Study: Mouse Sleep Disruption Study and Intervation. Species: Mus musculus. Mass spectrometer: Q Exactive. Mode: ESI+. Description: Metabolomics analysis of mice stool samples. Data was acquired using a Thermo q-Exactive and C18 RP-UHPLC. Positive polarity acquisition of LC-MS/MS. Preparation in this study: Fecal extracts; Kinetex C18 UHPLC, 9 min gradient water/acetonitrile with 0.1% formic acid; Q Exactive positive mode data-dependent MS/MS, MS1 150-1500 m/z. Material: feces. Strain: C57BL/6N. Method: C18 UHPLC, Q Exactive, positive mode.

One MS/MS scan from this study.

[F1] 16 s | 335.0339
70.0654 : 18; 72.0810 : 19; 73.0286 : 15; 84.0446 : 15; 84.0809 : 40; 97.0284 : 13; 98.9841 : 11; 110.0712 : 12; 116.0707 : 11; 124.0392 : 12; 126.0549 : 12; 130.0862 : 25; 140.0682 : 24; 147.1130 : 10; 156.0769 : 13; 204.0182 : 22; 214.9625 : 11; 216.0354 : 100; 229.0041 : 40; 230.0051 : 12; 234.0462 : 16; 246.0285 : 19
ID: Fragments with one fitting formula: 130.0862 C6H12NO2+, 124.0392 C6H6NO2+, 97.0284 C5H5O2+, 84.0809 C5H10N+, 84.0446 C4H6NO+, 73.0286 C3H5O2+, 72.0810 C4H10N+, 70.0654 C4H8N+. Possible markers: 84.0809 (lysine or pipecolate immonium), 70.0654 (proline immonium). Tentative formulas, best first: C9H16N2NaO6S2+ (92% of fragment height). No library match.
